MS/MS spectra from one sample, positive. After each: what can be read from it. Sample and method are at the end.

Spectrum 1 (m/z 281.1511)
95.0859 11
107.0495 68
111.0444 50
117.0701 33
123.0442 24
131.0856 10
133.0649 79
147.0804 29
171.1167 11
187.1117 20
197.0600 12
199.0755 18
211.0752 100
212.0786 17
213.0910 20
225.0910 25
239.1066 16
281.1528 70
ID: Fragments with one fitting formula: 171.1167 C13H15+, 131.0856 C10H11+, 123.0442 C7H7O2+, 117.0701 C9H9+, 111.0444 C6H7O2+, 107.0495 C7H7O+, 95.0859 C7H11+. tR 258 s.

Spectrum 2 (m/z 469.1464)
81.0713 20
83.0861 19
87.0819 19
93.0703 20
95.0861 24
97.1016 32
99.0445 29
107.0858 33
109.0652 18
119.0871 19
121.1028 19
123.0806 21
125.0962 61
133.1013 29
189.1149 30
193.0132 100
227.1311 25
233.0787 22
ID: Fragments with one fitting formula: 133.1013 C10H13+, 109.0652 C7H9O+, 107.0858 C8H11+, 99.0445 C5H7O2+, 97.1016 C7H13+, 95.0861 C7H11+, 93.0703 C7H9+, 83.0861 C6H11+. tR 259 s.

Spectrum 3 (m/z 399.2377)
81.0705 16 C6H9+
83.0861 27 C6H11+
93.0703 11 C7H9+
95.0860 14 C7H11+
97.1016 66 C7H13+
107.0859 24 C8H11+
109.1015 100 C8H13+
111.0807 10 C7H11O+
119.0858 12 C9H11+
125.0963 80
135.0806 10 C9H11O+
155.1067 12 C9H15O2+
171.1019 10 C9H15O3+
173.1173 24 C9H17O3+
189.1121 57 C9H17O4+
227.1276 44 C12H19O4+
240.2319 12
399.2379 71 C21H35O7+ precursor
ID: C21H35O7+; most likely C21H34O7 as [M+H]+. No structure assigned. Confidence 0.72. tR 259 s.

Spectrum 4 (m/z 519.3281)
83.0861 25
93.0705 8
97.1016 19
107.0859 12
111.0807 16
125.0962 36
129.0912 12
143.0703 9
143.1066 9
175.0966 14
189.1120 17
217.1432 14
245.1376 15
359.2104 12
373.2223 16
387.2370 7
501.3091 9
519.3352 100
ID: Fragments with one fitting formula: 143.1066 C8H15O2+, 143.0703 C7H11O3+, 129.0912 C7H13O2+, 111.0807 C7H11O+, 107.0859 C8H11+, 97.1016 C7H13+, 93.0705 C7H9+, 83.0861 C6H11+. tR 259 s.

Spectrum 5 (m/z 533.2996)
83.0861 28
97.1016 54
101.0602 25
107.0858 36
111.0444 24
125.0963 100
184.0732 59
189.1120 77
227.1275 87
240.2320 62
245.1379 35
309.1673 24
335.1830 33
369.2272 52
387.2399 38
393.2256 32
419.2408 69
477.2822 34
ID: Fragments with one fitting formula: 111.0444 C6H7O2+, 107.0858 C8H11+, 101.0602 C5H9O2+, 97.1016 C7H13+, 83.0861 C6H11+. tR 259 s.

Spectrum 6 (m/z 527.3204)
81.0706 53 C6H9+
83.0498 41 C5H7O+
85.0290 86 C4H5O2+
93.0703 67 C7H9+
95.0497 43 C6H7O+
95.0870 55
99.0446 71 C5H7O2+
101.0602 39 C5H9O2+
107.0860 66 C8H11+
109.0653 73 C7H9O+
121.1014 43 C9H13+
123.0807 54
125.0963 100
133.1030 49
143.1069 41 C8H15O2+
145.0495 52 C6H9O4+
149.0963 41 C10H13O+
153.0912 41 C9H13O2+
ID: Tentative composition C28H47O9+. This ion alone may not settle the call. Confidence 0.54. tR 260 s.

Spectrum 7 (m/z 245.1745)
81.0705 45 C6H9+
83.0861 45 C6H11+
93.0713 22
95.0860 36 C7H11+
97.0652 19 C6H9O+
97.1016 50 C7H13+
107.0859 47 C8H11+
109.1015 16 C8H13+
111.0808 21 C7H11O+
121.1014 28 C9H13+
124.0871 50
125.0962 41
163.1481 100 C12H19+ (CH6O4 lost)
164.1538 16
173.1350 37
181.1586 48 C12H21O+ (CH2O2 + H2O lost)
189.1121 16 C9H17O4+ (C4H8 lost)
245.1744 94 C13H25O4+ precursor
ID: [M+H]+ of C13H24O4; a weak lead is Brassylic acid, O=C(O)CCCCCCCCCCCC(=O)O or something close to it. Likely class: Fatty Acyls. Confidence 0.51. tR 260 s.
Candidates for C13H24O4 [M+H]+, with the chance of each: Brassylic acid, O=C(O)CCCCCCCCCCCC(=O)O: 0.51; none of these: 0.49

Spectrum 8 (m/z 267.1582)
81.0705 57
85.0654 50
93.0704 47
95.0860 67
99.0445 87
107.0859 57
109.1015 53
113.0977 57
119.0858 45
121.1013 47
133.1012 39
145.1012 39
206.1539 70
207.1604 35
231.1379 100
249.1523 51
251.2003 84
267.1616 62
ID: Precursor loses 2 H2O to 231.1379, C6H10O4 to 121.1013. Fragments with one fitting formula: 145.1012 C11H13+, 133.1012 C10H13+, 121.1013 C9H13+, 119.0858 C9H11+, 109.1015 C8H13+, 107.0859 C8H11+, 99.0445 C5H7O2+, 95.0860 C7H11+, 93.0704 C7H9+, 85.0654 C5H9O+, 81.0705 C6H9+. tR 261 s.

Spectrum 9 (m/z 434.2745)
81.0704 8 C6H9+
83.0860 8 C6H11+
95.0859 9 C7H11+
97.1016 23 C7H13+
107.0859 12 C8H11+
109.1015 42 C8H13+
125.0962 45
155.1065 10 C9H15O2+
173.1173 19 C9H17O3+
189.1120 48 C9H17O4+
227.1276 100 C12H19O4+
228.1312 17
229.1433 47 C12H21O4+
230.1467 9
245.1380 46 C12H21O5+
246.1412 9
399.2376 84 C21H35O7+ (H2O + NH3 lost)
400.2406 23
ID: C21H40NO8+; most likely C21H36O8 as [M+NH4]+. No structure assigned. Confidence 0.99. tR 262 s.

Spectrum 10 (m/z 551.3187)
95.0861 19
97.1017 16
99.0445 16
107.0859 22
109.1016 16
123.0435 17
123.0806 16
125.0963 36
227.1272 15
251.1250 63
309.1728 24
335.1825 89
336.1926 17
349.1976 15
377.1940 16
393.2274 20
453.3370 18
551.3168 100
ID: Fragments with one fitting formula: 109.1016 C8H13+, 107.0859 C8H11+, 99.0445 C5H7O2+, 97.1017 C7H13+, 95.0861 C7H11+. tR 262 s.

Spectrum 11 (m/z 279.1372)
81.0705 10 C6H9+
91.0547 10 C7H7+
95.0860 11 C7H11+
103.0546 15 C8H7+
105.0703 10 C8H9+
107.0495 37 C7H7O+
109.0651 10 C7H9O+
117.0701 13 C9H9+
131.0493 100 C9H7O+
132.0574 70 C9H8O+•
133.0657 18 C9H9O+
147.0803 8 C10H11O+
185.0961 9 C13H13O+ (C6H6O lost)
199.0757 8 C13H11O2+ (C6H8 lost)
211.0753 8 C14H11O2+ (C5H8 lost)
225.0908 13 C15H13O2+ (C4H6 lost)
237.0910 34 C16H13O2+ (C3H6 lost)
279.1373 91 C19H19O2+ precursor
ID: Tentative composition C19H19O2+. Confidence 0.68. tR 262 s.

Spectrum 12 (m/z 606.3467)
83.0861 25 C6H11+
93.0703 22 C7H9+
97.0652 37 C6H9O+
97.1016 51 C7H13+
107.0859 26 C8H11+
111.0807 23 C7H11O+
125.0963 94
139.0753 62 C8H11O2+
167.0726 34 C12H9N+•
171.1018 19 C9H15O3+
189.1121 77 C9H17O4+
227.1275 100 C12H19O4+
245.1422 29 C15H19NO2+•
369.2271 23 C20H33O6+
387.2392 28 C20H35O7+
415.2323 75 C21H35O8+
416.2359 21
553.2988 21
ID: Tentative composition C29H52NO12+. Confidence 0.81. tR 262 s.

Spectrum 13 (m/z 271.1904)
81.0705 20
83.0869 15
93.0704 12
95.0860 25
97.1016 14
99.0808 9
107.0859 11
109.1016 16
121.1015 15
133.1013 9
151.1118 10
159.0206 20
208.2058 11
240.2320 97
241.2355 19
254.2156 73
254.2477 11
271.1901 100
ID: C15H27O4+; most likely C15H26O4 as [M+H]+. No structure assigned. tR 263 s.

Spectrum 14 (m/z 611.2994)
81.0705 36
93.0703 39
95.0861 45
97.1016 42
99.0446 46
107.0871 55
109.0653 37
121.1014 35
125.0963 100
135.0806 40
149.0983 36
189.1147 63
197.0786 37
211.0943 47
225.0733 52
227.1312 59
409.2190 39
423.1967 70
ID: Fragments with one fitting formula: 135.0806 C9H11O+, 121.1014 C9H13+, 109.0653 C7H9O+, 99.0446 C5H7O2+, 97.1016 C7H13+, 95.0861 C7H11+, 93.0703 C7H9+, 81.0705 C6H9+. tR 263 s.

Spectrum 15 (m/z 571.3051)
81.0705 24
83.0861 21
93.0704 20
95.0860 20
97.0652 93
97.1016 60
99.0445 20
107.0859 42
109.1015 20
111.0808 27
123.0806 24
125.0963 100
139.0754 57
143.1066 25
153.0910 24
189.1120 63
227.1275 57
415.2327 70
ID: Fragments with one fitting formula: 143.1066 C8H15O2+, 111.0808 C7H11O+, 109.1015 C8H13+, 107.0859 C8H11+, 99.0445 C5H7O2+, 97.1016 C7H13+, 97.0652 C6H9O+, 95.0860 C7H11+, 93.0704 C7H9+, 83.0861 C6H11+, 81.0705 C6H9+. tR 263 s.

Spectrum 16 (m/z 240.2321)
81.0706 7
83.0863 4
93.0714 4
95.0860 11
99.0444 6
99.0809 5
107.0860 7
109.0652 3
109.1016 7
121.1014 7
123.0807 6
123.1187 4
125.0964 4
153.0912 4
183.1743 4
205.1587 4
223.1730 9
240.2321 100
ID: The ion is C15H30NO+. tR 264 s.

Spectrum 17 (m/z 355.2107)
81.0705 6 C6H9+
93.0703 7 C7H9+
95.0861 6 C7H11+
97.1017 7 C7H13+
99.0445 4
107.0859 76 C8H11+
108.0891 8
109.0653 4
109.1015 4 C8H13+
111.0807 3
121.1013 11 C9H13+
123.0807 4
125.0963 12
149.0961 15 C10H13O+
167.1067 100 C10H15O2+
168.1101 14
189.1121 15 C9H17O4+
355.2089 4 C19H31O6+ precursor
ID: C19H31O6+; most likely C19H30O6 as [M+H]+. No structure assigned. Confidence 0.87. tR 264 s.

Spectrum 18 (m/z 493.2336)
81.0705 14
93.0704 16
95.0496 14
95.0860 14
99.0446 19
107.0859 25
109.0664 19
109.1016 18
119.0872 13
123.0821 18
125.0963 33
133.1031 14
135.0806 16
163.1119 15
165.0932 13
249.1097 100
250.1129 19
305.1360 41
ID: Fragments with one fitting formula: 163.1119 C11H15O+, 135.0806 C9H11O+, 109.1016 C8H13+, 107.0859 C8H11+, 99.0446 C5H7O2+, 95.0860 C7H11+, 95.0496 C6H7O+, 93.0704 C7H9+, 81.0705 C6H9+. tR 264 s.

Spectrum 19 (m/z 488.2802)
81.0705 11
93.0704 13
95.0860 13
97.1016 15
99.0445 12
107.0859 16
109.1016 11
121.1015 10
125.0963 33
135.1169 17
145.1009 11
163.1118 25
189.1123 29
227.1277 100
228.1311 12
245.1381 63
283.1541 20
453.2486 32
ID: Fragments with one fitting formula: 163.1118 C11H15O+, 145.1009 C11H13+, 135.1169 C10H15+, 121.1015 C9H13+, 109.1016 C8H13+, 107.0859 C8H11+, 99.0445 C5H7O2+, 97.1016 C7H13+, 95.0860 C7H11+, 93.0704 C7H9+, 81.0705 C6H9+. tR 265 s.

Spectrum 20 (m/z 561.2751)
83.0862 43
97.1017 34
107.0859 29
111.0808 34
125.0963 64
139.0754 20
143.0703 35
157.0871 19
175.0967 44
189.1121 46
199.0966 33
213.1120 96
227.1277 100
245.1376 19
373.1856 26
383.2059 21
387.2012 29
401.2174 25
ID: Ranked ion formulas (unconfirmed): C24H41N4O11+ 0.12. Fragments with one fitting formula: 143.0703 C7H11O3+, 111.0808 C7H11O+, 107.0859 C8H11+, 97.1017 C7H13+, 83.0862 C6H11+. tR 265 s.

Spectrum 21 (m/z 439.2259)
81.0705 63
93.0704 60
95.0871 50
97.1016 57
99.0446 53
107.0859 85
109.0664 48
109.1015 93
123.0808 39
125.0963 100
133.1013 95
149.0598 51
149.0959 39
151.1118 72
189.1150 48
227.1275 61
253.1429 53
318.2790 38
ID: Fragments with one fitting formula: 151.1118 C10H15O+, 149.0959 C10H13O+, 133.1013 C10H13+, 109.1015 C8H13+, 107.0859 C8H11+, 99.0446 C5H7O2+, 97.1016 C7H13+, 93.0704 C7H9+, 81.0705 C6H9+. tR 266 s.

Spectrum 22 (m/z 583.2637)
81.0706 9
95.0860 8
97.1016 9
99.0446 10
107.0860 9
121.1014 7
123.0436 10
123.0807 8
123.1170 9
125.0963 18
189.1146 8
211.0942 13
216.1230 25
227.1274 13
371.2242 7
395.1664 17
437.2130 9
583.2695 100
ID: Fragments with one fitting formula: 123.1170 C9H15+, 121.1014 C9H13+, 107.0860 C8H11+, 99.0446 C5H7O2+, 97.1016 C7H13+, 95.0860 C7H11+, 81.0706 C6H9+. tR 267 s.

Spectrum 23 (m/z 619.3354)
81.0705 19 C6H9+
83.0861 17 C6H11+
95.0860 20 C7H11+
97.1016 39 C7H13+
107.0858 25 C8H11+
123.0806 38
125.0962 69
135.0805 14 C9H11O+
151.0753 32 C9H11O2+
153.0908 15 C9H13O2+
171.1030 13
189.1120 64 C9H17O4+
227.1275 100 C12H19O4+
228.1312 13
245.1376 30
397.2227 16 C21H33O7+
413.2163 23 C21H33O8+
415.2332 29 C21H35O8+
ID: Tentative composition C30H51O13+. tR 267 s.

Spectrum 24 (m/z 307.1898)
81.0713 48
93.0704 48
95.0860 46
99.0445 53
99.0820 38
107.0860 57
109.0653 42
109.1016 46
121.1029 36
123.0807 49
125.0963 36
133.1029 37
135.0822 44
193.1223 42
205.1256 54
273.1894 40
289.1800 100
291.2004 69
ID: Precursor loses H2O to 289.1800. Fragments with one fitting formula: 109.1016 C8H13+, 109.0653 C7H9O+, 107.0860 C8H11+, 99.0445 C5H7O2+, 95.0860 C7H11+, 93.0704 C7H9+. tR 268 s.

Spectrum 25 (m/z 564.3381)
83.0861 55 C6H11+
97.1016 49 C7H13+
111.0807 35 C7H11O+
125.0963 86
143.0702 40 C7H11O3+
175.0965 52 C8H15O4+
189.1120 85 C9H17O4+
213.1119 54 C11H17O4+
227.1276 100 C12H19O4+
245.1379 47 C12H21O5+
341.1959 38 C18H29O6+
355.2114 25 C19H31O6+
359.2066 34 C18H31O7+
369.2285 32 C20H33O6+
373.2223 32 C19H33O7+
387.2054 29
511.2893 41 C27H43O9+ (2 H2O + NH3 lost)
529.3007 44 C27H45O10+ (H2O + NH3 lost)
ID: Tentative composition C27H50NO11+. tR 268 s.

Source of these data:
Listed for the study as a whole: Homo sapiens, environmental samples
Acquired on: Orbitrap (Q-Exactive)
Study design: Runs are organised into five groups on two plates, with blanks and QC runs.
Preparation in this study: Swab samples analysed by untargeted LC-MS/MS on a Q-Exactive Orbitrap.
Material: swab
Accession: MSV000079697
